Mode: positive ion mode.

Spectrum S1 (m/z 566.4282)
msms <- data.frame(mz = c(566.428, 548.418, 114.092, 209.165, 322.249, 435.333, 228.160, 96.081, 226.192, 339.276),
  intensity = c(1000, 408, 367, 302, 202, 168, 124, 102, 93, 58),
  assignment = c("C30H56N5O5+ (precursor)", "C30H54N5O4+ (H2O lost)", "C6H12NO+", "C12H21N2O+", "C18H32N3O2+", "C24H43N4O3+", "C12H22NO3+", "C6H10N+", "C12H24N3O+", "C18H35N4O2+"))
ID: [M+H]+ of C30H55N5O5; best candidate, uncertain: O=C1CCCCCNC(=O)CCCCCNC(=O)CCCCCNC(=O)CCCCCNC(=O)CCCCCN1. (p = 0.58). RT 206 s.
Ranked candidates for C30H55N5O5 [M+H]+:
  O=C1CCCCCNC(=O)CCCCCNC(=O)CCCCCNC(=O)CCCCCNC(=O)CCCCCN1, p=0.58
  other, p=0.42

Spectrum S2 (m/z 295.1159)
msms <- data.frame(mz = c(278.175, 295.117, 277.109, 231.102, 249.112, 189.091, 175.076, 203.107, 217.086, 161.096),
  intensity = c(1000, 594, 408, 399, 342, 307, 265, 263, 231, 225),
  assignment = c(NA, "C15H19O6+ (precursor)", "C15H17O5+ (H2O lost)", "C14H15O3+ (CH2O2 + H2O lost)", "C14H17O4+ (CH2O2 lost)", "C12H13O2+", "C11H11O2+", "C13H15O2+ (C2H4O4 lost)", "C13H13O3+ (C2H6O3 lost)", "C11H13O+"))
ID: Ion C15H19O6+, likely [M+H]+ of C15H18O6; structure open. A better scan would help confirm this. (p = 0.75). RT 186 s.

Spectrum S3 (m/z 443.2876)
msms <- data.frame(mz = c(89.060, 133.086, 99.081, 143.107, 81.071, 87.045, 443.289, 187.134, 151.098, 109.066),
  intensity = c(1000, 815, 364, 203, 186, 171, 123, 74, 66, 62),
  assignment = c("C4H9O2+", "C6H13O3+", "C6H11O+", "C8H15O2+", "C6H9+", "C4H7O2+", "C20H43O10+ (precursor)", "C10H19O3+", "C6H15O4+", "C7H9O+"))
ID: Tentative composition C20H43O10+. A better scan would help confirm this. (p = 0.64). RT 205 s.

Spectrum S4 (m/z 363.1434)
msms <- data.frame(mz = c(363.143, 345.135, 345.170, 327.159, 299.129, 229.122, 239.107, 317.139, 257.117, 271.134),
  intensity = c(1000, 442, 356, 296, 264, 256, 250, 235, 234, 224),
  assignment = c("C19H23O7+ (precursor)", "C19H21O6+ (H2O lost)", NA, NA, "C18H19O4+ (CH2O2 + H2O lost)", "C15H17O2+", "C16H15O2+", "C18H21O5+ (CH2O2 lost)", "C16H17O3+", "C17H19O3+ (C2H4O4 lost)"))
ID: Ion C19H23O7+, likely [M+H]+ of C19H22O7; structure open. (p = 0.78). RT 212 s.
Ranked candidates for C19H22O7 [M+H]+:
  Nagilactone C, CC(C)c1oc(=O)cc2c1C(O)C1OC(=O)C3(C)C(O)C4OC4C2(C)C13, p=0.15
  other, p=0.85

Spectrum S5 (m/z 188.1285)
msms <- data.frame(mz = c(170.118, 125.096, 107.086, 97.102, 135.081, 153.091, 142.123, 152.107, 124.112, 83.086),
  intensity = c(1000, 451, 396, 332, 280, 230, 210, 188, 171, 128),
  assignment = c("C9H16NO2+ (H2O lost)", "C8H13O+ (CH5NO2 lost)", "C8H11+ (CH7NO3 lost)", "C7H13+ (C2H5NO3 lost)", "C9H11O+ (2 H2O + NH3 lost)", "C9H13O2+ (H2O + NH3 lost)", "C8H16NO+ (CH2O2 lost)", "C9H14NO+ (2 H2O lost)", "C8H14N+ (CH2O2 + H2O lost)", "C6H11+"))
ID: [M+H]+ of C9H17NO3; best candidate, uncertain: 9-amino-9-oxononanoic acid, NC(=O)CCCCCCCC(=O)O. Class: Fatty Acyls. (p = 0.53). RT 191 s.
Ranked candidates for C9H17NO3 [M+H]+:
  9-amino-9-oxononanoic acid, NC(=O)CCCCCCCC(=O)O, p=0.53
  8-amino-7-oxononanoic acid, CC(N)C(=O)CCCCCC(=O)O, p=0.07
  8-amino-2-methyl-8-oxooctanoic acid, CC(CCCCCC(N)=O)C(=O)O, p=0.05
  other, p=0.35

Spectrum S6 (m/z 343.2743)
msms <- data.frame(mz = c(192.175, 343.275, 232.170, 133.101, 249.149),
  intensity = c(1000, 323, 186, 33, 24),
  assignment = c("C13H22N+", "C22H35N2O+ (precursor)", "C15H22NO+", NA, NA))
ID: Ion C22H35N2O+, likely [M+H]+ of C22H34N2O; structure open. (p = 0.81). RT 218 s.

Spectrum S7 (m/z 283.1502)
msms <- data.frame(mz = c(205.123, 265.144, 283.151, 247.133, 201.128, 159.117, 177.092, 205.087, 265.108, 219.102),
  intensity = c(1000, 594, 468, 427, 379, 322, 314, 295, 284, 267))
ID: Small ions: 159.117 C12H15+. RT 188 s.

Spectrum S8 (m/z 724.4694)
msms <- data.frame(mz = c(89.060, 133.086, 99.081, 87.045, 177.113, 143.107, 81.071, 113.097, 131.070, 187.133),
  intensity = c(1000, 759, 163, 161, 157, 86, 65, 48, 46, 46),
  assignment = c("C4H9O2+", "C6H13O3+", "C6H11O+", "C4H7O2+", "C8H17O4+", "C8H15O2+", "C6H9+", "C7H13O+", "C6H11O3+", "C10H19O3+"))
ID: Tentative composition C32H70NO16+. (p = 0.59). RT 221 s.
Ranked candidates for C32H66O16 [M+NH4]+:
  OCCOCCOCCOCCOCCOCCOCCOCCCCOCCOCCOCCOCCOCCOCCOCCO (in silico), p=0.11
  CCOCCOCCOCCOCCOCCOCCOCCOCCOCCOCCOCCOCCOCCOCCOCCO, p=0.04
  other, p=0.85

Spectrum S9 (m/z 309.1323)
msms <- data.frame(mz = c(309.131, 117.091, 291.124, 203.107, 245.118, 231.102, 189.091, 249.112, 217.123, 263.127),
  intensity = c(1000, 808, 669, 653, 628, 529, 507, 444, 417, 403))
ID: Precursor loses CH2O2 to 263.127, C2H4O2 to 249.112, CH2O2 + H2O to 245.118. Tentative formulas, best first: C16H21O6+ 0.86. If right, neutral C16H20O6, [M+H]+. Assuming C16H21O6+: fragment formulas: 291.124 C16H19O5+, 249.112 C14H17O4+, 245.118 C15H17O3+, 231.102 C14H15O3+, 217.123 C14H17O2+, 203.107 C13H15O2+, 189.091 C12H13O2+, 117.091 C6H13O2+. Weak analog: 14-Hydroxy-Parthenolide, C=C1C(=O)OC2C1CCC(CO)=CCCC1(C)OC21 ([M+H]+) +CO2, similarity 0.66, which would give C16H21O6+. RT 219 s.

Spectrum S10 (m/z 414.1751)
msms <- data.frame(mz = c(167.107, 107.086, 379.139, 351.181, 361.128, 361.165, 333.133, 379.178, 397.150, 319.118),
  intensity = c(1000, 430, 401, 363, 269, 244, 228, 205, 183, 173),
  assignment = c("C10H15O2+", "C8H11+", "C19H23O8+ (H2O + NH3 lost)", NA, "C19H21O7+ (2 H2O + NH3 lost)", NA, "C18H21O6+ (CH7NO3 lost)", NA, "C19H25O9+ (NH3 lost)", "C17H19O6+ (C2H9NO3 lost)"))
ID: Tentative composition C19H28NO9+. (p = 0.61). RT 214 s.

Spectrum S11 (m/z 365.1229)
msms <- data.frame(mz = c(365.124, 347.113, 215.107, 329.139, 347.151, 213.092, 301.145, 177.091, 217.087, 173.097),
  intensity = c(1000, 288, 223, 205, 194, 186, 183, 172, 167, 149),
  assignment = c("C18H21O8+ (precursor)", "C18H19O7+ (H2O lost)", "C14H15O2+", NA, NA, "C14H13O2+", NA, "C11H13O2+", "C13H13O3+", "C12H13O+"))
ID: Tentative composition C18H21O8+. (p = 0.85). RT 186 s.

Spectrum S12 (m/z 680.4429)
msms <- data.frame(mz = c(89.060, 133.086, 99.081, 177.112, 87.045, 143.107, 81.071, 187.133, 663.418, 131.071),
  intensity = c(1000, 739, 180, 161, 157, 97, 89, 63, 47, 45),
  assignment = c("C4H9O2+", "C6H13O3+", "C6H11O+", "C8H17O4+", "C4H7O2+", "C8H15O2+", "C6H9+", "C10H19O3+", "C30H63O15+ (NH3 lost)", "C6H11O3+"))
ID: [M+NH4]+ of C30H62O15; a weak lead is OCCOCCOCCOCCOCCOCCOCCCCOCCOCCOCCOCCOCCOCCOCCO or something close to it. (p = 0.52). RT 218 s.
Ranked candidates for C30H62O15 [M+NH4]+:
  CCOCCOCCOCCOCCOCCOCCOCCOCCOCCOCCOCCOCCOCCOCCO, p=0.30
  OCCOCCOCCOCCOCCOCCOCCCCOCCOCCOCCOCCOCCOCCOCCO, p=0.17
  other, p=0.53

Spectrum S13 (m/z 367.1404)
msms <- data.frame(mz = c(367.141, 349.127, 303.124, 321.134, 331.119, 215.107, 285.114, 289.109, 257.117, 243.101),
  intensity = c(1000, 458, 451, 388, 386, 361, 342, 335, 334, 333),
  assignment = c("C18H23O8+ (precursor)", NA, "C17H19O5+ (CH2O2 + H2O lost)", "C17H21O6+ (CH2O2 lost)", "C18H19O6+ (2 H2O lost)", "C14H15O2+", "C17H17O4+ (CH6O4 lost)", "C16H17O5+ (C2H6O3 lost)", NA, "C15H15O3+"))
ID: Ion formula C18H23O8+; adduct and structure open. Possibly formed in the source. (p = 0.99). RT 201 s.

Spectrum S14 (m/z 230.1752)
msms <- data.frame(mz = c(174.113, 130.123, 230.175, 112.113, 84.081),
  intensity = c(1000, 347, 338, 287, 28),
  assignment = c("C8H16NO3+ (*OC(=O)N1CCCCC1CCO)", "C7H16NO+ (*N1CCCCC1CCO)", "C12H24NO3+ (precursor)", "C7H14N+", NA))
ID: [M+H]+ of C12H23NO3, probably Icaridin, CCC(C)OC(=O)N1CCCCC1CCO. Class: Piperidines. (p = 0.81). RT 189 s.
Ranked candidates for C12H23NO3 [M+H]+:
  Icaridin, CCC(C)OC(=O)N1CCCCC1CCO, p=0.81
  other, p=0.19

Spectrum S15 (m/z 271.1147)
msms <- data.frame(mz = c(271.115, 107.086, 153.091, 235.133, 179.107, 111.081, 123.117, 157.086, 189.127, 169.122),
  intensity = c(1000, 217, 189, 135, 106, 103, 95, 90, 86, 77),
  assignment = c("C11H20NaO6+ (precursor)", "C8H11+", "C9H13O2+", NA, "C11H15O2+ (H5NaO4 lost)", "C7H11O+", "C9H15+", "C8H13O3+", NA, "C10H17O2+"))
ID: Tentative composition C11H20NaO6+. (p = 0.52). RT 208 s.

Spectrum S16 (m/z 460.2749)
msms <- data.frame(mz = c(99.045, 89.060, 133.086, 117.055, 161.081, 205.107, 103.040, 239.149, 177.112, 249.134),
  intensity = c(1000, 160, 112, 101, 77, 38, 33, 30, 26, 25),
  assignment = c("C5H7O2+", "C4H9O2+", "C6H13O3+", "C5H9O3+", "C7H13O4+", NA, NA, NA, NA, NA))
ID: Ion C19H42NO11+, likely [M+NH4]+ of C19H38O11; structure open. (p = 0.89). RT 187 s.
Ranked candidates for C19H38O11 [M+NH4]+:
  O=C(O)CCOCCOCCOCCOCCOCCOCCOCCOCCO, p=0.30
  O=C(CCOCCOCCOCCOCCOCCOCCOCCO)OCCO (in silico), p=0.08
  other, p=0.62

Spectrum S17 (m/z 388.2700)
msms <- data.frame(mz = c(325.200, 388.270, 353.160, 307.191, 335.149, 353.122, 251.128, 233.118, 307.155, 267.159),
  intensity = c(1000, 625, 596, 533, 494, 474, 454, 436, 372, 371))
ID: Tentative composition C20H38NO6+. A better scan would help confirm this. Some main peaks are unassigned, so the spectrum may be mixed. RT 223 s.

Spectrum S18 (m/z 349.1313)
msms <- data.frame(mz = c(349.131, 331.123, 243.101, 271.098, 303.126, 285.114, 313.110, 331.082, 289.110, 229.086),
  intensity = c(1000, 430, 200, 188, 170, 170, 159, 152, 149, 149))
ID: Precursor loses H2O to 331.123, 2 H2O to 313.110, CH2O2 to 303.126, C2H4O2 to 289.110. RT 190 s.

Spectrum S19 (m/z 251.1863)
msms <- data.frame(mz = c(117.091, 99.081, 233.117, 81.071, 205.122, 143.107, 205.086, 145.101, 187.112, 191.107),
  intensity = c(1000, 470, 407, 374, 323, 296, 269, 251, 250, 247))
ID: Ion C12H27O5+, likely [M+H]+ of C12H26O5; structure open. Some main peaks are unassigned, so the spectrum may be mixed. RT 202 s.

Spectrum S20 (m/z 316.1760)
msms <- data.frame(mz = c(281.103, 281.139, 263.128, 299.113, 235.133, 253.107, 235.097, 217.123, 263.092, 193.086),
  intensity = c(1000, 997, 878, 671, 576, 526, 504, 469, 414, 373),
  assignment = c(NA, "C15H21O5+ (H2O + NH3 lost)", "C15H19O4+ (2 H2O + NH3 lost)", NA, "C14H19O3+ (CH7NO3 lost)", "C13H17O5+ (C2H9NO lost)", "C13H15O4+ (C2H11NO2 lost)", "C14H17O2+ (CH9NO4 lost)", NA, NA))
ID: Ion C15H26NO6+, likely [M+NH4]+ of C15H22O6; structure open. (p = 0.99). RT 197 s.

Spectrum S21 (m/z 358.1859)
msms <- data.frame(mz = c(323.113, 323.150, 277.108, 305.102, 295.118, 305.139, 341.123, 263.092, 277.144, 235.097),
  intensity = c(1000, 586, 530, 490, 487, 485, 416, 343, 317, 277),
  assignment = c(NA, "C17H23O6+ (H2O + NH3 lost)", "C15H17O5+ (C2H11NO2 lost)", NA, "C15H19O6+ (C2H9NO lost)", "C17H21O5+ (2 H2O + NH3 lost)", NA, "C14H15O5+ (C3H13NO2 lost)", "C16H21O4+ (CH7NO3 lost)", NA))
ID: Ion C17H28NO7+, likely [M+NH4]+ of C17H24O7; structure open. (p = 0.87). RT 198 s.

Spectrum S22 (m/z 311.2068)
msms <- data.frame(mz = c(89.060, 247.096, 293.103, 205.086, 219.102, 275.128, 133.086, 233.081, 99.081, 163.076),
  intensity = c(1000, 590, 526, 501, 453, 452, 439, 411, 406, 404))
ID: Ion C14H31O7+, likely [M+H]+ of C14H30O7; structure open. Some main peaks are unassigned, so the spectrum may be mixed. RT 184 s.

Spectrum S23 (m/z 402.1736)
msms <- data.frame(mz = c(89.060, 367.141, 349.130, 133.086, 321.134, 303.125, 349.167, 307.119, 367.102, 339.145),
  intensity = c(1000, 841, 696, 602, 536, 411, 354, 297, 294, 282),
  assignment = c("C4H9O2+", "C18H23O8+ (H2O + NH3 lost)", "C18H21O7+ (2 H2O + NH3 lost)", "C6H13O3+", "C17H21O6+ (CH7NO3 lost)", "C17H19O5+ (CH9NO4 lost)", NA, "C16H19O6+ (C2H9NO3 lost)", NA, "C17H23O7+ (CH5NO2 lost)"))
ID: Ion C18H28NO9+, likely [M+NH4]+ of C18H24O9; structure open. A better scan would help confirm this. (p = 0.89). RT 205 s.

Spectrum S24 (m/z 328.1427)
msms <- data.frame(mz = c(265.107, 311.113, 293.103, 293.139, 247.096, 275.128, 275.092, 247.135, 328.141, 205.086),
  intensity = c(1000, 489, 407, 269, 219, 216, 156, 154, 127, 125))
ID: No confident match or formula. RT 194 s.

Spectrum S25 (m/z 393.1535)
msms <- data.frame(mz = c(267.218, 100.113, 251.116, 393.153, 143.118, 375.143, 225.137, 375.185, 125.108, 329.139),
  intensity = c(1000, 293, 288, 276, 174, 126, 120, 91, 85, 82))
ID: Tentative composition C20H25O8+. A better scan would help confirm this. Some main peaks are unassigned, so the spectrum may be mixed. RT 220 s.

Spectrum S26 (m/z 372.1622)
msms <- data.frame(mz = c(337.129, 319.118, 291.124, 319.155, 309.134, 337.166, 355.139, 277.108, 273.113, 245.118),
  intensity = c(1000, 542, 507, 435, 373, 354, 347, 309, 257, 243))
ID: Probably not a sample metabolite as such: calcium adduct ion, CaC12H32N2O6S+. (p = 0.81). RT 203 s.

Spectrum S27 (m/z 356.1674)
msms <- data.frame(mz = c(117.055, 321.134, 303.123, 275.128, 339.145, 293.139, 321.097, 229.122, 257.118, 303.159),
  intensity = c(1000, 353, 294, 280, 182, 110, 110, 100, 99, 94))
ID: Small ions: 117.055 C5H9O3+. Tentative formulas, best first: C15H27NNaO7+ 0.10. RT 207 s.

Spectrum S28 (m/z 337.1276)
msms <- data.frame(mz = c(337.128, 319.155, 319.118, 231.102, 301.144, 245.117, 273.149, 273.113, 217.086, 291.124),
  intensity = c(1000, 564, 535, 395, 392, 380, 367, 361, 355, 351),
  assignment = c("C17H21O7+ (precursor)", NA, "C17H19O6+ (H2O lost)", "C14H15O3+", NA, "C15H17O3+ (C2H4O4 lost)", NA, "C16H17O4+ (CH2O2 + H2O lost)", "C13H13O3+", "C16H19O5+ (CH2O2 lost)"))
ID: Tentative composition C17H21O7+. (p = 0.81). RT 214 s.

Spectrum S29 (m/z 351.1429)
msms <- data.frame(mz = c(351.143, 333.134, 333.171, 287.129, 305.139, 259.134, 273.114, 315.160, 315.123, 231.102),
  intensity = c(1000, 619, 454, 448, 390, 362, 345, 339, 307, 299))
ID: Probably not a sample metabolite as such: calcium adduct ion, CaC18H28O2Cl+. (p = 0.57). RT 215 s.

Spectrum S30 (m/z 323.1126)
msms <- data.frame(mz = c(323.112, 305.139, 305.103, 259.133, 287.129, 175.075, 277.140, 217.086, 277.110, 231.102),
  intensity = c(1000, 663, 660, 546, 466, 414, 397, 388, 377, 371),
  assignment = c("C16H19O7+ (precursor)", NA, "C16H17O6+ (H2O lost)", NA, NA, "C11H11O2+", NA, "C13H13O3+", NA, "C14H15O3+ (C2H4O4 lost)"))
ID: Tentative composition C16H19O7+. A better scan would help confirm this. (p = 0.77). RT 197 s.

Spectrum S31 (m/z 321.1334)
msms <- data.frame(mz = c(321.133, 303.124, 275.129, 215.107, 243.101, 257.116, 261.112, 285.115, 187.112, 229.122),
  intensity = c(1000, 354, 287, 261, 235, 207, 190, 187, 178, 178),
  assignment = c("C17H21O6+ (precursor)", "C17H19O5+ (H2O lost)", "C16H19O4+ (CH2O2 lost)", "C14H15O2+", NA, NA, NA, "C17H17O4+ (2 H2O lost)", "C13H15O+", "C15H17O2+ (C2H4O4 lost)"))
ID: Ion C17H21O6+, likely [M+H]+ of C17H20O6; structure open. (p = 0.80). RT 210 s.

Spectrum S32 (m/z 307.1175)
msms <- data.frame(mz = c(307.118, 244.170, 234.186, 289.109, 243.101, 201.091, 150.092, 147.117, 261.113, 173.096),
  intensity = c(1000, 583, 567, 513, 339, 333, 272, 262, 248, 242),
  assignment = c("C16H19O6+ (precursor)", NA, NA, "C16H17O5+ (H2O lost)", "C15H15O3+ (CH2O2 + H2O lost)", "C13H13O2+", NA, "C11H15+", "C15H17O4+ (CH2O2 lost)", "C12H13O+"))
ID: Ion C16H19O6+, likely [M+H]+ of C16H18O6; structure open. (p = 0.80). RT 193 s.

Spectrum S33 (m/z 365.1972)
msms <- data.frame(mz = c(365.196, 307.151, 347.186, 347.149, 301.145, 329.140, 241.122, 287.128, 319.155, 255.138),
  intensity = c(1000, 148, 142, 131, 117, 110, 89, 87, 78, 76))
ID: Likely metal adduct ion. (p = 0.62). RT 220 s.

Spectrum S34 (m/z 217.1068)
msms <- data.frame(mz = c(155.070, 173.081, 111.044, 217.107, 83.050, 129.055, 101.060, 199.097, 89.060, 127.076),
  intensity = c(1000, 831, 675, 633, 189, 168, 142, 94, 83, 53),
  assignment = c("C8H11O3+ (C2H6O2 lost)", "C8H13O4+ (C2H4O lost)", "C6H7O2+", "C10H17O5+ (precursor)", "C5H7O+", "C6H9O3+ (C4H8O2 lost)", "C5H9O2+", "C10H15O4+ (H2O lost)", "C4H9O2+", "C7H11O2+ (C3H6O3 lost)"))
ID: [M+H]+ of C10H16O5; best candidate, uncertain: Lactone G (AA-DEG), O=C1CCCCC(=O)OCCOCCO1. (p = 0.62). RT 209 s.
Ranked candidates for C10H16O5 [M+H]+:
  Lactone G (AA-DEG), O=C1CCCCC(=O)OCCOCCO1, p=0.62
  other, p=0.38

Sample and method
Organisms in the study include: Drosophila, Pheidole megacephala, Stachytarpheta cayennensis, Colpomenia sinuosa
MS platform: Q Exactive
Preparation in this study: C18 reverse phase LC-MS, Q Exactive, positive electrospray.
Extract: methanol (100%)
Material: seawater dissolved organic matter
Method: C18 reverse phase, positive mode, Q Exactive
Latitude and longitude as deposited: 21.59 N, 157.96 W
Project: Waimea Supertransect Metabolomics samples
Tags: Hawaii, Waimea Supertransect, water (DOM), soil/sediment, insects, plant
